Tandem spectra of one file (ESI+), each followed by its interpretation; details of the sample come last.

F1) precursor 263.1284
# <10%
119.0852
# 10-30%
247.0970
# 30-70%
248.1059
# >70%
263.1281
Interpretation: Tentative composition C15H19O4+. This scan alone may not settle the call. Elutes at 5.2 min.

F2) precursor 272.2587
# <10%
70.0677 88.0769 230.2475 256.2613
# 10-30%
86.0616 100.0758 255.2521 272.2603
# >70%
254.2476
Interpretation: Likely formula C16H33NO2 ([M+H]+, ion C16H34NO2+). Elutes at 5.4 min.
Peak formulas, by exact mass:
100.0758 C5H10NO+ (loss of C11H24O)
230.2475 C14H32NO+ (loss of C2H2O)
254.2476 C16H32NO+ (loss of H2O)
272.2603 precursor
Candidates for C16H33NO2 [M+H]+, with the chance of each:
CCCCCCCCCCCCN1CCOC(O)C1 (in silico), p=0.11
none of these, p=0.89

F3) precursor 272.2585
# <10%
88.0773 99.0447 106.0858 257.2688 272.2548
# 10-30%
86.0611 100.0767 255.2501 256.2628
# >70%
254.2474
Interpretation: Likely formula C16H33NO2 ([M+H]+, ion C16H34NO2+). Elutes at 5.4 min.
Peak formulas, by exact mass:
106.0858 C4H12NO2+ (loss of C12H22)
254.2474 C16H32NO+ (loss of H2O)
Candidates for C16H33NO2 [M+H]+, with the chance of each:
CCCCCCCCCCCCN1CCOC(O)C1 (in silico), p=0.11
none of these, p=0.89

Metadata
Organism or sample type: Diceros bicornis
Instrument: maXis
Preparation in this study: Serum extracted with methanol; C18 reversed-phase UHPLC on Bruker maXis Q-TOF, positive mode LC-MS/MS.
Treatment: digested
Material: serum
Extract: methanol
Data set: SD Zoo - Rhino serum - 2020
Repository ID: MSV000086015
